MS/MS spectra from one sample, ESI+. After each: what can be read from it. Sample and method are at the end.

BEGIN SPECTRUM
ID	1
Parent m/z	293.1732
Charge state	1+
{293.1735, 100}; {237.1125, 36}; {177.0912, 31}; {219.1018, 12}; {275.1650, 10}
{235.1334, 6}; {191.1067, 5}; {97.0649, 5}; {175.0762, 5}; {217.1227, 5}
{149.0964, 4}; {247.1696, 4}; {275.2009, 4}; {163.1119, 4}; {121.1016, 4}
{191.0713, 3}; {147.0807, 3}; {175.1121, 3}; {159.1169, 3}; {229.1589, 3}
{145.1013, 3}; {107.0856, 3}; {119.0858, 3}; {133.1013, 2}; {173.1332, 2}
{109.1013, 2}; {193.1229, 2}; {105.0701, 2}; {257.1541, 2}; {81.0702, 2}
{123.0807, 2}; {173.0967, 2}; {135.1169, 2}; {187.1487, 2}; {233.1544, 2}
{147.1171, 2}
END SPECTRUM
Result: Low-mass fragments fit 163.1119 C11H15O+, 159.1169 C12H15+, 149.0964 C10H13O+, 147.1171 C11H15+, 145.1013 C11H13+, 135.1169 C10H15+, 133.1013 C10H13+, 123.0807 C8H11O+, 121.1016 C9H13+, 119.0858 C9H11+, 109.1013 C8H13+, 107.0856 C8H11+, 105.0701 C8H9+, 97.0649 C6H9O+, 81.0702 C6H9+. No confident formula. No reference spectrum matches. Elutes at 9.1 min.

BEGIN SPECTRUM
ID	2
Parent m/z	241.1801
{223.1697, 100} "C14H23O2+ (H2O lost)"; {187.1483, 75} "C14H19+ (3 H2O lost)"; {147.1170, 69} "C11H15+ (C3H10O3 lost)"; {200.2375, 48}; {121.1013, 38} "C9H13+"
{95.0857, 29} "C7H11+"; {131.0857, 28} "C10H11+"; {81.0701, 26} "C6H9+"; {145.1014, 26} "C11H13+ (C3H12O3 lost)"; {97.0650, 22} "C6H9O+"
{107.0857, 21} "C8H11+"; {205.1591, 20} "C14H21O+ (2 H2O lost)"; {105.0700, 20} "C8H9+"; {93.0700, 18} "C7H9+"; {119.0858, 14} "C9H11+"
{83.0858, 12} "C6H11+"; {109.1013, 12} "C8H13+"; {91.0543, 11} "C7H7+"; {135.1170, 11} "C10H15+"; {241.1799, 10} "C14H25O3+ (precursor)"
{163.1483, 10} "C12H19+ (C2H6O3 lost)"; {79.0545, 10} "C6H7+"; {123.0807, 9} "C8H11O+"; {177.1641, 9} "C13H21+ (CH2O2 + H2O lost)"; {111.0807, 9} "C7H11O+"
{129.1105, 8}; {125.0962, 8} "C8H13O+"; {128.1070, 7}; {213.2043, 7}; {159.1171, 7} "C12H15+ (C2H10O3 lost)"
{112.1124, 7}; {113.1156, 7}; {141.0911, 7} "C8H13O2+"; {113.0964, 5} "C7H13O+"; {165.1275, 5} "C11H17O+ (C3H8O2 lost)"
{139.1124, 5} "C9H15O+"
END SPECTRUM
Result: Tentatively the lipid FA 14:2;O (C14H24O3, [M+H]+). (p = 0.51). Elutes at 9.3 min.

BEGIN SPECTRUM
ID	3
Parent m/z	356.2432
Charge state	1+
{237.1125, 100}; {209.1175, 73} "C12H17O3+"; {311.1857, 45} "C17H27O5+ (C2H7N lost)"; {255.1230, 29} "C13H19O5+"; {293.1752, 20} "C17H25O4+ (C2H9NO lost)"
{181.0497, 5} "C9H9O4+"
END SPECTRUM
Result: Likely formula C19H30O5 ([M+NH4]+, ion C19H34NO5+). (p = 0.87). Elutes at 9.4 min.

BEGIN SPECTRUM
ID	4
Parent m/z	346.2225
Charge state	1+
{113.0598, 100} "C6H9O2+"; {293.2118, 44}; {109.1013, 23} "C8H13+"; {265.2170, 23}; {173.1176, 17} "C9H17O3+"
{311.2224, 17}; {275.2008, 16}; {227.2004, 15} "C14H27O2+"; {172.1337, 15} "C9H18NO2+"; {95.0856, 14} "C7H11+"
{81.0702, 13} "C6H9+"; {292.2278, 10}; {155.1067, 9} "C9H15O2+"; {329.1764, 8}; {247.2058, 8}
{91.0543, 7} "C7H7+"; {121.1012, 7} "C9H13+"; {107.0856, 7} "C8H11+"; {133.1012, 7} "C10H13+"; {147.1169, 7} "C11H15+"
{151.1117, 7} "C10H15O+"; {119.0858, 7} "C9H11+"; {282.2164, 7}; {229.1955, 6}; {123.1168, 6} "C9H15+"
{135.1171, 5} "C10H15+"; {83.0858, 5} "C6H11+"; {93.0699, 5} "C7H9+"; {165.1278, 5} "C11H17O+"; {111.0806, 5} "C7H11O+"
{105.0700, 5} "C8H9+"; {311.1648, 5}; {137.1325, 4} "C10H17+"
END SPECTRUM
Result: Tentative composition C17H32NO6+. A better scan would help confirm this. (p = 0.85). Elutes at 9.4 min.

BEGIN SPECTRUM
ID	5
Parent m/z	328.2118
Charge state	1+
{181.0497, 100}; {199.0603, 93} "C9H11O5+"; {139.0391, 70} "C7H7O3+"; {98.9842, 53}; {209.1174, 50} "C12H17O3+"
{237.1126, 32}; {149.0965, 13} "C10H13O+"; {311.1864, 10} "C17H27O5+ (NH3 lost)"; {293.1754, 10} "C17H25O4+ (H2O + NH3 lost)"; {255.1226, 8} "C13H19O5+ (C4H11N lost)"
{191.1067, 6}; {275.2017, 5}; {121.1012, 5} "C9H13+"; {293.2118, 5}; {174.9924, 5}
{163.1119, 4} "C11H15O+"; {153.0551, 4} "C8H9O3+"; {265.1799, 4} "C16H25O3+ (CH5NO2 lost)"
END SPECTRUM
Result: Likely formula C17H26O5 ([M+NH4]+, ion C17H30NO5+). (p = 0.84). Elutes at 9.4 min.

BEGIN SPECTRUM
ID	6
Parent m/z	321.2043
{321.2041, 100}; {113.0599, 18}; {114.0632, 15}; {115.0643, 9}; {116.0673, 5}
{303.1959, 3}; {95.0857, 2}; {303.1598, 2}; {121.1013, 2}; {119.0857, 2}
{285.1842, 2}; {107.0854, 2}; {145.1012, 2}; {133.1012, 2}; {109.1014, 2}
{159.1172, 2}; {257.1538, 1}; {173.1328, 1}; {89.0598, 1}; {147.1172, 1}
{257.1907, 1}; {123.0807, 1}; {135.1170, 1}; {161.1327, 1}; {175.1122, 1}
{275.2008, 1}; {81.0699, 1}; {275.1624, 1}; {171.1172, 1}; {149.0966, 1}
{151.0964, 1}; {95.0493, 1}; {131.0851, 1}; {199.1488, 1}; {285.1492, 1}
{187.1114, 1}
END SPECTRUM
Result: Tentative composition C17H30NaO4+. This ion alone may not settle the call. Elutes at 9.4 min.

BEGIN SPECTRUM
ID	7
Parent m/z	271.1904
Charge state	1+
{271.1909, 100} "C15H27O4+ (precursor)"; {189.1639, 61} "C14H21+ (CH6O4 lost)"; {235.1696, 48} "C15H23O2+ (2 H2O lost)"; {133.1013, 47} "C10H13+"; {207.1746, 33} "C14H23O+ (CH2O2 + H2O lost)"
{93.0700, 28} "C7H9+"; {121.1013, 26} "C9H13+"; {119.0857, 25} "C9H11+"; {95.0856, 25} "C7H11+"; {109.1013, 22} "C8H13+"
{107.0856, 20} "C8H11+"; {81.0701, 18} "C6H9+"; {137.0962, 18} "C9H13O+"; {199.1482, 18} "C15H19+ (H8O4 lost)"; {151.1118, 17} "C10H15O+"
{97.1013, 16} "C7H13+"; {217.1590, 16} "C15H21O+ (3 H2O lost)"; {83.0857, 15} "C6H11+"; {91.0543, 13} "C7H7+"; {147.1170, 12} "C11H15+"
{123.1169, 12} "C9H15+"; {123.0805, 11} "C8H11O+"; {97.0649, 10} "C6H9O+"; {135.1169, 9} "C10H15+"; {253.1798, 9} "C15H25O3+ (H2O lost)"
{79.0545, 8} "C6H7+"; {105.0701, 8} "C8H9+"; {165.1640, 7} "C12H21+"; {111.0805, 7} "C7H11O+"; {135.0806, 7} "C9H11O+"
{161.1327, 7} "C12H17+"; {111.1170, 6} "C8H15+"; {131.0855, 6} "C10H11+"; {149.1326, 6} "C11H17+"; {125.0962, 6} "C8H13O+"
{175.1484, 5} "C13H19+ (C2H8O4 lost)"
END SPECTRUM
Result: Likely formula C15H26O4 ([M+H]+, ion C15H27O4+). Likely class: Fatty Acyls. (p = 0.86). Elutes at 9.4 min.

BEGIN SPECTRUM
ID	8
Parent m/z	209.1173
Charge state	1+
{209.1171, 100} "C12H17O3+ (precursor)"; {84.9599, 60}; {191.1065, 31} "C12H15O2+ (H2O lost)"; {111.0442, 31} "C6H7O2+ (C6H10O lost)"; {153.0546, 30} "C8H9O3+ (C4H8 lost)"
{181.1225, 28} "C11H17O2+ (CO lost)"; {125.0599, 24} "C7H9O2+ (C5H8O lost)"; {121.1013, 23} "C9H13+ (C3H4O3 lost)"; {163.1121, 19} "C11H15O+ (CH2O2 lost)"; {107.0857, 19} "C8H11+"
{149.0963, 19} "C10H13O+ (C2H4O2 lost)"; {149.1325, 19}; {102.9705, 18}; {83.0494, 17} "C5H7O+"; {95.0857, 17} "C7H11+"
{143.9970, 16}; {93.0700, 15} "C7H9+"; {191.1435, 13}; {163.1486, 13}; {109.1013, 12} "C8H13+"
{81.0703, 11} "C6H9+"; {135.1170, 11} "C10H15+ (C2H2O3 lost)"; {109.0288, 10} "C6H5O2+"; {145.0011, 10}; {107.0493, 10} "C7H7O+"
{97.0650, 10} "C6H9O+"; {120.9812, 9}; {145.1013, 9} "C11H13+ (CH2O2 + H2O lost)"; {133.1011, 8} "C10H13+ (C2H4O3 lost)"; {173.1328, 7}
{85.9633, 7}; {125.9863, 7}; {109.0650, 7} "C7H9O+"; {119.0857, 7} "C9H11+ (C3H6O3 lost)"; {135.0440, 6} "C8H7O2+ (C4H10O lost)"
{111.0803, 6} "C7H11O+ (C5H6O2 lost)"
END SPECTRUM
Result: The ion is C12H17O3+. (p = 0.99). Elutes at 9.5 min.

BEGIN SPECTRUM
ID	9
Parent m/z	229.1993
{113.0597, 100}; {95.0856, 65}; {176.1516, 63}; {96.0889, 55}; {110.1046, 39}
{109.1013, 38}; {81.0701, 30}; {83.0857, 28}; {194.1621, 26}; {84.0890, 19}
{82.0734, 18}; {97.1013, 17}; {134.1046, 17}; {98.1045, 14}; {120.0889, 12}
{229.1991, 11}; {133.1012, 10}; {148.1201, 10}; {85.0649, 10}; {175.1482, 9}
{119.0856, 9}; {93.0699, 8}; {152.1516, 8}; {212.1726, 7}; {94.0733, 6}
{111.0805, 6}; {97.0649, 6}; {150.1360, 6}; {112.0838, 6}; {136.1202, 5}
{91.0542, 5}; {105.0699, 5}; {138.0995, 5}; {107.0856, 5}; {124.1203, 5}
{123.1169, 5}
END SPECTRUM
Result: The ion is C13H26NO2+. Likely class: Fatty Acyls. What was isolated is the M+1 isotope of that ion. (p = 0.98). Elutes at 9.5 min.

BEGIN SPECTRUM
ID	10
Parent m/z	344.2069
{113.0598, 100} "C6H9O2+"; {201.1123, 27} "C10H17O4+"; {99.0442, 10} "C5H7O2+"; {277.1805, 9}; {309.2068, 8}
{263.2009, 8}; {291.1967, 8}; {85.0285, 6} "C4H5O2+"; {183.1023, 5} "C10H15O3+"; {241.2364, 4}
END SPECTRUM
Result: Tentative composition C17H30NO6+. (p = 0.53). Elutes at 9.5 min.

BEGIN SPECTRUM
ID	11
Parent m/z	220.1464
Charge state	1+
{220.1473, 100} "C11H23ClNO+ (precursor)"; {149.1327, 49}; {83.0858, 46} "C6H11+"; {167.1432, 27}; {184.1698, 20} "C11H22NO+ (HCl lost)"
{100.0758, 16} "C5H10NO+"; {107.0857, 16} "C8H11+"; {93.0700, 15} "C7H9+"; {97.0649, 14} "C6H9O+"; {111.0805, 14} "C7H11O+"
{114.0915, 14} "C6H12NO+"; {81.0701, 13} "C6H9+"; {121.1013, 13}; {86.0602, 10} "C4H8NO+"; {109.1013, 10} "C8H13+"
{97.1014, 10} "C7H13+"; {95.0858, 9} "C7H11+"; {128.1071, 7} "C7H14NO+ (C4H9Cl lost)"; {125.1328, 5} "C9H17+ (C2H6ClNO lost)"; {125.0960, 5}
{142.1593, 5} "C9H20N+ (C2H3ClO lost)"; {123.1170, 5} "C9H15+ (C2H8ClNO lost)"; {88.0760, 4} "C4H10NO+"; {79.0547, 4} "C6H7+"; {83.0495, 3} "C5H7O+"
{85.0650, 2} "C5H9O+"; {86.0966, 2} "C5H12N+"; {100.1124, 2} "C6H14N+"
END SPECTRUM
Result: Tentative composition C11H23ClNO+. (p = 0.78). Elutes at 9.5 min.

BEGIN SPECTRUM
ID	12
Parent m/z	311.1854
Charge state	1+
{209.1175, 100} "C12H17O3+"; {237.1124, 76} "C13H17O4+ (C4H10O lost)"; {255.1229, 13} "C13H19O5+ (C4H8 lost)"; {153.0548, 10} "C8H9O3+"; {293.1753, 7} "C17H25O4+ (H2O lost)"
{111.0441, 5} "C6H7O2+"; {181.0496, 5} "C9H9O4+"; {191.1067, 5} "C12H15O2+"
END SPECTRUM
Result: Likely formula C17H26O5 ([M+H]+, ion C17H27O5+). (p = 0.87). Elutes at 9.5 min.

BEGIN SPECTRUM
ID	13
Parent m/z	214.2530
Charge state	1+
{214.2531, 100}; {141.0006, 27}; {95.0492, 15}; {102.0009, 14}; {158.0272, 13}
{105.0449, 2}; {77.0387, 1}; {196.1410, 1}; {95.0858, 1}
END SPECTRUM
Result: Tentative composition C14H32N+. Elutes at 9.6 min.

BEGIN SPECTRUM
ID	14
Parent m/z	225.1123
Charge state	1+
{81.0701, 100} "C6H9+"; {149.1326, 62}; {225.1115, 28} "C12H17O4+ (precursor)"; {79.0544, 26} "C6H7+"; {109.1012, 25} "C8H13+"
{189.1638, 23}; {95.0856, 22} "C7H11+"; {107.0856, 21} "C8H11+"; {119.0855, 14} "C9H11+"; {133.1012, 12} "C10H13+ (C2H4O4 lost)"
{121.1012, 12} "C9H13+"; {207.1745, 11}; {93.0700, 11} "C7H9+"; {99.0805, 10} "C6H11O+"; {143.1262, 10}
{147.1171, 9} "C11H15+ (CH2O4 lost)"; {85.0649, 9} "C5H9O+"; {123.1169, 9} "C9H15+"; {142.1226, 9}; {83.0857, 8} "C6H11+"
{161.1325, 7}; {184.0838, 7}; {123.0806, 7} "C8H11O+"; {135.1167, 7} "C10H15+ (C2H2O4 lost)"; {105.0335, 6} "C7H5O+"
{106.0368, 6}; {105.0697, 5} "C8H9+"; {97.0649, 5} "C6H9O+"; {109.0646, 5} "C7H9O+"; {111.0806, 4} "C7H11O+"
{91.0544, 4} "C7H7+"
END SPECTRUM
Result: Likely formula C12H16O4 ([M+H]+, ion C12H17O4+). (p = 0.84). Elutes at 9.7 min.

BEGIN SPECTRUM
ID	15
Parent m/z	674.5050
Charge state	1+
{117.0911, 100} "C6H13O2+"; {175.1331, 37} "C9H19O3+"; {115.0756, 14} "C6H11O2+"; {233.1747, 14} "C12H25O4+"; {101.0962, 5} "C6H13O+"
{99.0805, 5} "C6H11O+"
END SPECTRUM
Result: Likely PPG (11), CC(O)COC(C)COC(C)COC(C)COC(C)COC(C)COC(C)COC(C)COC(C)COC(C)COC(C)CO (C33H68O12, [M+NH4]+). Likely class: Organooxygen compounds. (p = 0.71). Elutes at 9.7 min.
Ranked candidates for C33H68O12 [M+NH4]+: PPG (11), CC(O)COC(C)COC(C)COC(C)COC(C)COC(C)COC(C)COC(C)COC(C)COC(C)COC(C)CO 0.71; something else 0.29

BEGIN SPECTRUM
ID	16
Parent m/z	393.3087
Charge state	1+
{393.3087, 100} "C21H42N2NaO3+ (precursor)"; {335.3034, 61} "C19H40N2NaO+ (C2H2O2 lost)"; {126.0526, 49} "C4H9NNaO2+"; {290.2455, 43} "C17H33NNaO+"; {268.2635, 27} "C17H34NO+"
END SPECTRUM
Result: [M+Na]+ of C21H42N2O3; probably Myristamidopropyl betaine, CCCCCCCCCCCCCC(=O)NCCC[N+](C)(C)CC(=O)[O-] or a near isomer. (p = 0.74). Elutes at 9.7 min.
Ranked candidates for C21H42N2O3 [M+Na]+: Myristamidopropyl betaine, CCCCCCCCCCCCCC(=O)NCCC[N+](C)(C)CC(=O)[O-] 0.74; something else 0.26

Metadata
Source given for the study: environmental samples
Mass spectrometer: Q Exactive
Sample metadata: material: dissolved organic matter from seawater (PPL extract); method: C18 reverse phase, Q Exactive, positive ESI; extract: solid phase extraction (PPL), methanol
Title: Lab ETNP 2017 and 2018
Tags: DOM, marine metabolomes
